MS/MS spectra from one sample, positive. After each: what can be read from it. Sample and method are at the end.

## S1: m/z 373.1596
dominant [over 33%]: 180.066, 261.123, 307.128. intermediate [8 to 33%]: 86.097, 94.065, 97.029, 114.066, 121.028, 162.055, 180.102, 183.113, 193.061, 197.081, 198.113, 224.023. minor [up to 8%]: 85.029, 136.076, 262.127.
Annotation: Formula candidates: C16H25N2O8+, score 0.74. If right, neutral C16H24N2O8, [M+H]+. Under C16H25N2O8+: main product ions: 307.128 C15H19N2O5+, 261.123 C14H17N2O3+, 198.113 C10H16NO3+, 197.081 C10H13O4+, 193.061 C9H9N2O3+, 183.113 C9H15N2O2+, 180.102 C10H14NO2+, 180.066 C9H10NO3+, 162.055 C9H8NO2+, 136.076 C8H10NO+, 121.028 C7H5O2+, 97.029 C5H5O2+, 94.065 C6H8N+, 86.097 C5H12N+, 85.029 C4H5O2+. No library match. Observed at 1.0 min.

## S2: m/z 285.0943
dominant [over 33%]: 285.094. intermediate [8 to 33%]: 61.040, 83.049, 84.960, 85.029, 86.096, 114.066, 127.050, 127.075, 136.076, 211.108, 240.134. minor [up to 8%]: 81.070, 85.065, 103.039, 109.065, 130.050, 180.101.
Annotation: By mass alone: 136.076 C8H10NO+, 130.050 C5H8NO3+, 127.075 C7H11O2+, 127.050 C5H7N2O2+, 114.066 C4H8N3O+, 109.065 C7H9O+, 103.039 C4H7O3+, 85.065 C5H9O+, 85.029 C4H5O2+, 83.049 C5H7O+, 81.070 C6H9+. No formula scored well. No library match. Observed at 1.0 min.

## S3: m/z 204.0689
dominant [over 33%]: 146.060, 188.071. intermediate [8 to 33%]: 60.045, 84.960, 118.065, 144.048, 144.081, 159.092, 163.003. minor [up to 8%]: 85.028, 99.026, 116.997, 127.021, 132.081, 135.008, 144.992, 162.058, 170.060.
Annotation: Reads as calcium adduct ion (CaC10H14NO+). Estimated probability 0.51. Observed at 1.0 min.

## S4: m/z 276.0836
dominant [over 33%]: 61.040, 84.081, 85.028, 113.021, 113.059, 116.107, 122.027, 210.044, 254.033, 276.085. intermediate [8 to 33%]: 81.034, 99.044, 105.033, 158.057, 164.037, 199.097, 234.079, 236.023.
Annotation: Tentative composition C12H15NNaO5+. This ion alone may not settle the call. Observed at 1.4 min.

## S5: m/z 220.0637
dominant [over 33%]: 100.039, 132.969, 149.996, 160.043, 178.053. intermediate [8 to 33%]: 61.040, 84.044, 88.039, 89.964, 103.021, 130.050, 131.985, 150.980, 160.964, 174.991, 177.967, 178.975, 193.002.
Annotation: Ion C8H14NO4S+, likely [M+H]+ of C8H13NO4S; structure open. Estimated probability 0.76. Observed at 1.1 min.
Peak assignments: m/z 84.044 C4H6NO+ (C4H8O3S lost) | m/z 88.039 C3H6NO2+ (C5H8O2S lost) | m/z 89.964 CNO2S+ (C7H14O2 lost) | m/z 100.039 C4H6NO2+ (C4H8O2S lost) | m/z 103.021 C4H7OS+ (C4H7NO3 lost) | m/z 130.050 C5H8NO3+ (C3H6OS lost) | m/z 160.043 C6H10NO2S+ (C2H4O2 lost) | m/z 178.053 C6H12NO3S+ (C2H2O lost)

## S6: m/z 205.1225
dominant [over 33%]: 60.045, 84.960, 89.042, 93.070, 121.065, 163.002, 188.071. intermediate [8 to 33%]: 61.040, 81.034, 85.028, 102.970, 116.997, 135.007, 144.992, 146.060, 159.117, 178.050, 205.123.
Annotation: Tentative composition C13H17O2+. Possibly formed in the source. Much of the strong signal is not assigned to this ion. Observed at 1.3 min.

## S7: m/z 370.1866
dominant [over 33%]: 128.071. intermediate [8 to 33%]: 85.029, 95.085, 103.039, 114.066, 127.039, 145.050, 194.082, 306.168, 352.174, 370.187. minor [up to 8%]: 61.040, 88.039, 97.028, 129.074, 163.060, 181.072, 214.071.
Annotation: Formula candidates: C18H28NO7+, score 0.75; C19H24N5O3+, score 0.25. If right, neutral C18H27NO7, [M+H]+. Under C18H28NO7+: fragment formulas: 352.174 C18H26NO6+, 194.082 C10H12NO3+, 163.060 C6H11O5+, 145.050 C6H9O4+, 128.071 C6H10NO2+, 127.039 C6H7O3+, 103.039 C4H7O3+, 97.028 C5H5O2+, 95.085 C7H11+, 85.029 C4H5O2+. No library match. Observed at 1.0 min.

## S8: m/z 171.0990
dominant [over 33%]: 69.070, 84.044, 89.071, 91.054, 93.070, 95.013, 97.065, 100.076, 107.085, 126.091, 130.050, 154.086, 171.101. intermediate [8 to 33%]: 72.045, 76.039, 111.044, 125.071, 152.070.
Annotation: By mass alone: 126.091 C7H12NO+, 111.044 C6H7O2+, 100.076 C5H10NO+, 97.065 C6H9O+. No formula scored well. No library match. Observed at 1.6 min.

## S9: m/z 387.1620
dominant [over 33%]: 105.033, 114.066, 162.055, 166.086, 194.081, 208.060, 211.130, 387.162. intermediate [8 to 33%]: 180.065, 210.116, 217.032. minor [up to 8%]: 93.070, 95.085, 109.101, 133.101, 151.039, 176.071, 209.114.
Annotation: Ion formula C16H28NaO9+; adduct and structure open. A better scan would help confirm this. Observed at 1.4 min.

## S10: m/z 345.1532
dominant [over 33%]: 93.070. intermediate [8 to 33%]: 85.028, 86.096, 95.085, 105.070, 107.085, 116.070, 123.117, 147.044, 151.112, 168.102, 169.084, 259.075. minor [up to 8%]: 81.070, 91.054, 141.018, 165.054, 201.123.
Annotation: By mass alone: 151.112 C10H15O+, 123.117 C9H15+, 116.070 C5H10NO2+, 107.085 C8H11+, 105.070 C8H9+, 95.085 C7H11+, 93.070 C7H9+, 91.054 C7H7+, 86.096 C5H12N+, 85.028 C4H5O2+, 81.070 C6H9+. No formula scored well. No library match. Observed at 1.7 min.

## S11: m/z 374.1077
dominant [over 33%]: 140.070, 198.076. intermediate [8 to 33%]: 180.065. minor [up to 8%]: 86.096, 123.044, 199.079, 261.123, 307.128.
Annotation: Ion C15H20NO10+, likely [M+H]+ of C15H19NO10; structure open. Class: Organooxygen compounds. A better scan would help confirm this. Estimated probability 0.92. Observed at 1.1 min.
Peak assignments: m/z 140.070 C7H10NO2+ | m/z 180.065 C9H10NO3+ (C6H10O7 lost) | m/z 198.076 C9H12NO4+ (C6H8O6 lost)

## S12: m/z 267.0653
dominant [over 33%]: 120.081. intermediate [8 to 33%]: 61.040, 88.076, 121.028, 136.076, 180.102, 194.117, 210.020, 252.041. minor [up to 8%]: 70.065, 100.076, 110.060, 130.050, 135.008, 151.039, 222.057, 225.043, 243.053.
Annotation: By mass alone: 136.076 C8H10NO+, 130.050 C5H8NO3+, 120.081 C8H10N+, 100.076 C5H10NO+, 88.076 C4H10NO+, 70.065 C4H8N+. No formula scored well. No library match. Observed at 1.2 min.

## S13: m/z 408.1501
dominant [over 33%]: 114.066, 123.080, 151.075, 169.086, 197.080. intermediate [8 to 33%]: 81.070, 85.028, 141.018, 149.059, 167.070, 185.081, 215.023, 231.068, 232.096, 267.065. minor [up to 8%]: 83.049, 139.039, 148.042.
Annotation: By mass alone: 123.080 C8H11O+, 114.066 C4H8N3O+, 85.028 C4H5O2+, 81.070 C6H9+. No formula scored well. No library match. Observed at 1.2 min.

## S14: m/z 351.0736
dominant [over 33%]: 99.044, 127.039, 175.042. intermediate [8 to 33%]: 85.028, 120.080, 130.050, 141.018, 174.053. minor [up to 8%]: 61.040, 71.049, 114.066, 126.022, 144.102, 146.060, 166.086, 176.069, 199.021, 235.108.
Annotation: Losses from the precursor: C6H8O6 to 175.042. By mass alone: 130.050 C5H8NO3+, 127.039 C6H7O3+, 120.080 C8H10N+, 99.044 C5H7O2+, 85.028 C4H5O2+. Formula candidates: C16H16ClN2O5+, score 0.11. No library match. Observed at 1.3 min.

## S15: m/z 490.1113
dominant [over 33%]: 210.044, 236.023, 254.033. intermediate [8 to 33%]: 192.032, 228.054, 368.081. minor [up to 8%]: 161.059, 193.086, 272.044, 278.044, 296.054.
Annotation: Formula candidates: C18H24N3O11S+, score 0.32. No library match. Observed at 1.3 min.

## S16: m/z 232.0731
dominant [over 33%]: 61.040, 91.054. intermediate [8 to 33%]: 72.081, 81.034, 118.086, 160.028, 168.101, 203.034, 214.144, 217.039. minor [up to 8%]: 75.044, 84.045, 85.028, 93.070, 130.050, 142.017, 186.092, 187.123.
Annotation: Tentative composition C11H15KNO2+. This ion alone may not settle the call. Estimated probability 0.58. Observed at 1.7 min.
Peak assignments: m/z 72.081 C4H10N+ (C7H5KO2 lost) | m/z 75.044 C3H7O2+ (C8H8KN lost) | m/z 81.034 C5H5O+ (C6H10KNO lost) | m/z 84.045 C4H6NO+ (C7H9KO lost) | m/z 85.028 C4H5O2+ (C7H10KN lost) | m/z 91.054 C7H7+ (C4H8KNO2 lost) | m/z 93.070 C7H9+ (C4H6KNO2 lost) | m/z 118.086 C5H12NO2+ (C6H3K lost) | m/z 168.101 C9H14NO2+ (C2HK lost) | m/z 203.034 C9H10KNO2+•

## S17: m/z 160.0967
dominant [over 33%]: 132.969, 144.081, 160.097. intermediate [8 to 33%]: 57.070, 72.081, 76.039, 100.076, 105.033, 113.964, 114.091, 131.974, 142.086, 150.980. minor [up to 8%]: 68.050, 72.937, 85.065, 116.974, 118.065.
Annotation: Ion C7H14NO3+, likely [M+H]+ of C7H13NO3; structure open. Much of the strong signal is not assigned to this ion. Observed at 1.3 min.

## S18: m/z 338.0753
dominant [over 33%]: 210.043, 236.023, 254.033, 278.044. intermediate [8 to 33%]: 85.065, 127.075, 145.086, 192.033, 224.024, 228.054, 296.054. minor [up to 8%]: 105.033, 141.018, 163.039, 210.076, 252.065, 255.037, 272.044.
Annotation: By mass alone: 145.086 C7H13O3+, 127.075 C7H11O2+, 85.065 C5H9O+. No formula scored well. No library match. Observed at 1.3 min.

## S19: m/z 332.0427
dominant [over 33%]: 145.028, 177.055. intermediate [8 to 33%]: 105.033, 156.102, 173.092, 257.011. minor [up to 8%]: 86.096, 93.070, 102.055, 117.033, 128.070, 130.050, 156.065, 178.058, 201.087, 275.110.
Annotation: Losses from the precursor: C2H5NO2 to 257.011. By mass alone: 130.050 C5H8NO3+. Formula candidates: C12H14NO8S+, score 0.22. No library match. Observed at 1.4 min.

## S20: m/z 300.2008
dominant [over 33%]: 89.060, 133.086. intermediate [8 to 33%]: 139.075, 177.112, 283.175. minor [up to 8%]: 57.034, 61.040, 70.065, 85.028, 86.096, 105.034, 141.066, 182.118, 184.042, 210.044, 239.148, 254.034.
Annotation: [M+NH4]+ of C12H26O7, probably Hexaethylene glycol, OCCOCCOCCOCCOCCOCCO. Estimated probability 0.74. Observed at 1.5 min.
Peak assignments: m/z 85.028 C4H5O2+ | m/z 89.060 C4H9O2+ | m/z 133.086 C6H13O3+ (C6H17NO4 lost) | m/z 139.075 C8H11O2+ (C4H19NO5 lost) | m/z 283.175 C12H27O7+ (NH3 lost)
Chance of each structure for C12H26O7 [M+NH4]+: Hexaethylene glycol, OCCOCCOCCOCCOCCOCCO (74%) | none of these (26%)

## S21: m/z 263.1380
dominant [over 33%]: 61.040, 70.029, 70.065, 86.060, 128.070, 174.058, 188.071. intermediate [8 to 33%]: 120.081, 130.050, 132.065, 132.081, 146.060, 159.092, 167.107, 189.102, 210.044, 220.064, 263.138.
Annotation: [M+H]+ of C14H18N2O3; a weak lead is 2-(2-hydroxypropylamino)-3-(1H-indol-3-yl)propanoic acid, CC(O)CNC(Cc1c[nH]c2ccccc12)C(=O)O or something close to it. A better scan would help confirm this. Estimated probability 0.55. Observed at 1.3 min.
Peak assignments: m/z 70.029 C3H4NO+ (C11H15NO2 lost) | m/z 70.065 C4H8N+ (C10H11NO3 lost) | m/z 86.060 C4H8NO+ (C10H11NO2 lost) | m/z 120.081 C8H10N+ (C6H9NO3 lost) | m/z 128.070 C6H10NO2+ (C8H9NO lost) | m/z 130.050 C5H8NO3+ (C9H11N lost) | m/z 132.065 C5H10NO3+ (C9H9N lost) | m/z 132.081 C9H10N+ (C5H9NO3 lost) | m/z 146.060 C9H8NO+ (C5H11NO2 lost) | m/z 159.092 C10H11N2+ (C4H8O3 lost) | m/z 167.107 C10H15O2+ (C4H4N2O lost) | m/z 188.071 C11H10NO2+ (C3H9NO lost) | m/z 189.102 C11H13N2O+ (C3H6O2 lost) | m/z 263.138 precursor

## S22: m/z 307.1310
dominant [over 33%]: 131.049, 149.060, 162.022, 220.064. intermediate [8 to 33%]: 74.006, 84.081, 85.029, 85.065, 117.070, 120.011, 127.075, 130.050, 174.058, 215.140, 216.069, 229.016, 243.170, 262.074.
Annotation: Losses from the precursor: C2H7N to 262.074, C3H9NO2 to 216.069. Formula candidates: C12H23N2O5S+, score 0.54. If right, neutral C12H22N2O5S, [M+H]+. Under C12H23N2O5S+: assigned ions: 262.074 C10H16NO5S+, 243.170 C12H23N2O3+, 220.064 C8H14NO4S+, 216.069 C9H14NO3S+, 215.140 C10H19N2O3+, 174.058 C7H12NO2S+, 162.022 C5H8NO3S+, 149.060 C9H9O2+, 131.049 C9H7O+, 130.050 C5H8NO3+, 127.075 C7H11O2+, 120.011 C3H6NO2S+, 117.070 C9H9+, 85.065 C5H9O+, 85.029 C4H5O2+, 84.081 C5H10N+, 74.006 C2H4NS+. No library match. Observed at 1.1 min.

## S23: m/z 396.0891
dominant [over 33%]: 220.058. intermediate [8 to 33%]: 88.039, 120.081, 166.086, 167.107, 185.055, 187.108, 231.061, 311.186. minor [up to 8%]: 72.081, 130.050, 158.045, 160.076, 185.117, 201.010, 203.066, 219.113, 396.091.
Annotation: Tentative composition C15H19NNaO10+. This ion alone may not settle the call. Estimated probability 0.63. Observed at 1.1 min.
Peak assignments: m/z 72.081 C4H10N+ | m/z 88.039 C3H6NO2+ | m/z 120.081 C8H10N+ | m/z 130.050 C5H8NO3+ | m/z 158.045 C6H8NO4+ | m/z 160.076 C10H10NO+ | m/z 166.086 C9H12NO2+ | m/z 167.107 C10H15O2+ | m/z 185.117 C10H17O3+ | m/z 220.058 C9H11NNaO4+ (C6H8O6 lost) | m/z 396.091 precursor

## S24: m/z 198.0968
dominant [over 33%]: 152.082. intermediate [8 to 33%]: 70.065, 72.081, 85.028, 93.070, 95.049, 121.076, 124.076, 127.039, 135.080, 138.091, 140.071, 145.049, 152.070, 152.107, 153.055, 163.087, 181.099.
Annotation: Ion formula C6H16NO6+; adduct and structure open. A better scan would help confirm this. Much of the strong signal is not assigned to this ion. Observed at 1.6 min.

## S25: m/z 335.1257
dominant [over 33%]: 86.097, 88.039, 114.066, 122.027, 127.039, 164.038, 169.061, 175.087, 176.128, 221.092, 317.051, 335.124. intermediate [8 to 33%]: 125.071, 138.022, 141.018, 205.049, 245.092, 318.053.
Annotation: Reads as calcium adduct ion (CaC13H24N2O4Na+). Estimated probability 0.52. Observed at 1.0 min.

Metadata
Source: Homo sapiens
Instrument: Q Exactive
Material: urine
Method: C18 RP-UHPLC, positive mode, Q Exactive
Clinical group: type 1 diabetes, overweight
Study: IIN - Seed Urine Data
Tags: Urine, Diabetes, Human
